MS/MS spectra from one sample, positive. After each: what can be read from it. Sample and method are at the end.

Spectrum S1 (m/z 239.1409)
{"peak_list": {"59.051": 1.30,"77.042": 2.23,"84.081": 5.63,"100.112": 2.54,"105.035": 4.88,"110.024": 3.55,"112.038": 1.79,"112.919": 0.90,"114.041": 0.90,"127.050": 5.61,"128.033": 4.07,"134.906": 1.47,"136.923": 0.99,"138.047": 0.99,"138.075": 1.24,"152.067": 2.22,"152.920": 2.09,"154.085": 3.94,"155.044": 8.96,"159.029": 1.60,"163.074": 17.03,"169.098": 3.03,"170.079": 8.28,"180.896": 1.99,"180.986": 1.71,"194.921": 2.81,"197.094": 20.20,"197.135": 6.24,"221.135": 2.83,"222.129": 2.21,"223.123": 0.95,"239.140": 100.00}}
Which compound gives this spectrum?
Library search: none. No formula scored well. Losses from the precursor: C3H6 to 197.094. Low-mass fragments fit 110.024 C5H4NO2+, 100.112 C6H14N+, 84.081 C5H10N+. Commonly read as 84.081 (lysine or pipecolate immonium), though other structures fit. Retention time: 18.0 min.

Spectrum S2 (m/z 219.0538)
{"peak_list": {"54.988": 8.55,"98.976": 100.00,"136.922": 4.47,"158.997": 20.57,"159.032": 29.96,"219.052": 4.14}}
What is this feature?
Likely metal adduct ion. Retention time: 18.0 min.

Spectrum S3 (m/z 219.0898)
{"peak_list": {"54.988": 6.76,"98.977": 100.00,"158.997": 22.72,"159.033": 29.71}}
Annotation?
Likely metal adduct ion. Retention time: 18.2 min.

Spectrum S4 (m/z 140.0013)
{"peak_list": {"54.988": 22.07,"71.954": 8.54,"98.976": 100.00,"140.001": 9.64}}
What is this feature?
Likely inorganic or metal-containing ion. Retention time: 18.0 min.

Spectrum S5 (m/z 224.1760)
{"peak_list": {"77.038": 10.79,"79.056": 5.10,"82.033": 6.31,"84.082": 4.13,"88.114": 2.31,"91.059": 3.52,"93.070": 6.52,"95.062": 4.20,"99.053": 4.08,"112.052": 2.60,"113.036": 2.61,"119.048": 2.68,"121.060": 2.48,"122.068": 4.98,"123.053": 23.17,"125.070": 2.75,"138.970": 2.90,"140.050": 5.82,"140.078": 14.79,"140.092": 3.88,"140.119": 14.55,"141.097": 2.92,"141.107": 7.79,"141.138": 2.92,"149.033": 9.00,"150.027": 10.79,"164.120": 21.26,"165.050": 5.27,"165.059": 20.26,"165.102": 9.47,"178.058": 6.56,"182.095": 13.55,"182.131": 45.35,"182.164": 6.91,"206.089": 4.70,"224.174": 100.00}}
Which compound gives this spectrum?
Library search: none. No formula scored well. Losses from the precursor: C3H6 to 182.131. Low-mass fragments fit 93.070 C7H9+, 84.082 C5H10N+, 77.038 C6H5+. Retention time: 18.1 min.

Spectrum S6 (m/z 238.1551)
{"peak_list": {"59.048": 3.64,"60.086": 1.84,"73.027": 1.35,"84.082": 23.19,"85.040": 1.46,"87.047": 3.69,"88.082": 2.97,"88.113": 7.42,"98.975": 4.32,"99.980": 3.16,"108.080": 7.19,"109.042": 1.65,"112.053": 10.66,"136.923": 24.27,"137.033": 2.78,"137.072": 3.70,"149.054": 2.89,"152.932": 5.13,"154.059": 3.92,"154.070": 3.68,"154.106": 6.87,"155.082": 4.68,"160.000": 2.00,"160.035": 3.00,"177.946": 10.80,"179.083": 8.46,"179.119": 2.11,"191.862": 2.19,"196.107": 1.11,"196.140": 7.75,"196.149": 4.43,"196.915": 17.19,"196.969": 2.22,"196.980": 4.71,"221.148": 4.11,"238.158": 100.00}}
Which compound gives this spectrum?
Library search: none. No formula scored well. Losses from the precursor: C3H9N to 179.083. Low-mass fragments fit 88.113 C5H14N+, 85.040 C3H5N2O+. Retention time: 18.1 min.

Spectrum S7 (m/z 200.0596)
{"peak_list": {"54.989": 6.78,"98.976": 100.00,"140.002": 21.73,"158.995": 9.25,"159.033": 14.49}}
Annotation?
Likely calcium adduct ion: CaC7H14NO3+. Retention time: 18.2 min.

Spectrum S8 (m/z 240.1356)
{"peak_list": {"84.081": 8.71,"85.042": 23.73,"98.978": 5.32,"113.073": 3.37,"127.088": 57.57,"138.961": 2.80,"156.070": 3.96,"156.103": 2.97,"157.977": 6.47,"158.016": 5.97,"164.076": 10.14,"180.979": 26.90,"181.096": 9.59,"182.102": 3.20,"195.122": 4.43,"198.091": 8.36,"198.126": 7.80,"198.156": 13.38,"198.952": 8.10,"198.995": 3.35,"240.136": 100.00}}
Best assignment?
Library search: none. No formula scored well. Losses from the precursor: C2H2O to 198.126. Low-mass fragments fit 127.088 C6H11N2O+, 84.081 C5H10N+. Commonly read as 84.081 (lysine or pipecolate immonium), though other structures fit. Retention time: 18.3 min.

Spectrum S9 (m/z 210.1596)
{"peak_list": {"59.050": [1.96, "C3H7O+"],"87.048": 4.77,"126.067": [25.10, "C5H8N3O+ (loss of C6H12)"],"126.097": 2.87,"127.085": 2.88,"127.121": 4.32,"127.953": 2.53,"151.123": [7.85, "C9H15N2+ (loss of C2H5NO)"],"168.113": [32.30, "C8H14N3O+ (loss of C3H6)"],"210.159": [100.00, "C11H20N3O+ (precursor)"]}}
What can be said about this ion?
Ion C11H20N3O+, likely [M+H]+ of C11H19N3O; structure open. A better scan would help confirm this. Retention time: 18.2 min.

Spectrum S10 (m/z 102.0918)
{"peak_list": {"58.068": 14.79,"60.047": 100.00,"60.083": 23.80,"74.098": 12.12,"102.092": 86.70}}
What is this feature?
Tentative composition C5H12NO+. Retention time: 18.0 min.

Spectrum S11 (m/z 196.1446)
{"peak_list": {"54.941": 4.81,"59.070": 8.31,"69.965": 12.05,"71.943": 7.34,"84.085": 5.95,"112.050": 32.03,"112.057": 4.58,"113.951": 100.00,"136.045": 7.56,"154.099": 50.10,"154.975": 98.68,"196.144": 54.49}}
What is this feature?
Tentative composition C10H18N3O+. This ion alone may not settle the call. Much of the strong signal is not assigned to this ion. Retention time: 18.2 min.

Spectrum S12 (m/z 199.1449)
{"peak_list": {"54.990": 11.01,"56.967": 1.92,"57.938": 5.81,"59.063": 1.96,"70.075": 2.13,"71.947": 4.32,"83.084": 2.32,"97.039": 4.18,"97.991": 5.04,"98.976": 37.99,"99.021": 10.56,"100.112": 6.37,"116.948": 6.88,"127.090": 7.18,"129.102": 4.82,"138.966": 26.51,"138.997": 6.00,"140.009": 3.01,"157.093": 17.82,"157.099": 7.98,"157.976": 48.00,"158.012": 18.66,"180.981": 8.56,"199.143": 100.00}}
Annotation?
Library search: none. No formula scored well. Losses from the precursor: C3H6 to 157.099. Low-mass fragments fit 100.112 C6H14N+. Retention time: 18.0 min.

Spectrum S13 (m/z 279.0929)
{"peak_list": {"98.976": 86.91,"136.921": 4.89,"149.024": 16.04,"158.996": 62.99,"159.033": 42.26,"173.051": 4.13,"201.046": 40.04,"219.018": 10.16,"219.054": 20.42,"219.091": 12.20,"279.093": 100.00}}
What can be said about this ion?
The ion is C18H16OP+. Much of the strong signal is not assigned to this ion. Retention time: 18.0 min.

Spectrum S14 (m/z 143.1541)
{"peak_list": {"59.063": 10.54,"60.086": 0.71,"84.082": [6.00, "C5H10N+ (loss of C3H9N)"],"101.108": [13.01, "C5H13N2+ (loss of C3H6)"],"102.092": 2.62,"143.154": [100.00, "C8H19N2+ (precursor)"]}}
What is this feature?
Ion C8H19N2+, likely [M+H]+ of C8H18N2; structure open. Likely class: Organonitrogen compounds. Retention time: 18.0 min.
Candidates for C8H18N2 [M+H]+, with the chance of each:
- N,N'-di(propan-2-yl)ethene-1,2-diamine, CC(C)NC=CNC(C)C, p=6%
- N,N'-di(propan-2-yl)ethanimidamide, CC(=NC(C)C)NC(C)C, p=6%
- none of these, p=88%

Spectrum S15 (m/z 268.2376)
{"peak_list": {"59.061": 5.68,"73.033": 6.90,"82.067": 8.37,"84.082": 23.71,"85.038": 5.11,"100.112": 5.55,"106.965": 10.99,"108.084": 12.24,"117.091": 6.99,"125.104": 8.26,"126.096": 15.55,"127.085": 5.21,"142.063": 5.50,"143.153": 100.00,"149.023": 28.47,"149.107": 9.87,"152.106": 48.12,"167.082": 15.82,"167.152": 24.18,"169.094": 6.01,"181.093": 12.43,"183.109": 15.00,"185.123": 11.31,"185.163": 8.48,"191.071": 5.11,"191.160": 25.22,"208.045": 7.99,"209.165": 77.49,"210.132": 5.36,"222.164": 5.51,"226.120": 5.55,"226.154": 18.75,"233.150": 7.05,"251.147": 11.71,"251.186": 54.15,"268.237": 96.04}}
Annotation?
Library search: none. No formula scored well. Losses from the precursor: C3H9N to 209.165. Low-mass fragments fit 100.112 C6H14N+, 59.061 C2H7N2+. Retention time: 18.1 min.

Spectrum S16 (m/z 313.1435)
{"peak_list": {"91.055": [72.61, "C7H7+"],"149.023": [100.00, "C8H5O3+"],"205.085": [21.98, "C12H13O3+"],"212.098": 5.26,"239.065": 5.58,"270.917": 4.25,"313.144": [27.39, "C19H21O4+ (precursor)"]}}
What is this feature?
[M+H]+ of C19H20O4; probably Benzyl butyl phthalate, CCCCOC(=O)c1ccccc1C(=O)OCc1ccccc1 or a near isomer. Likely class: Benzene and substituted derivatives. A better scan would help confirm this. Retention time: 18.1 min.
Candidates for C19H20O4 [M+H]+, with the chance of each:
- Benzyl butyl phthalate, CCCCOC(=O)c1ccccc1C(=O)OCc1ccccc1, p=80%
- none of these, p=20%

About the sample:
Sample origin: Homo sapiens
This injection: clinical group: scleroderma, high risk, borderline pulmonary pressures; method: reversed-phase LC-MS, positive mode, QTOF; treatment: peak exercise; material: plasma
Title: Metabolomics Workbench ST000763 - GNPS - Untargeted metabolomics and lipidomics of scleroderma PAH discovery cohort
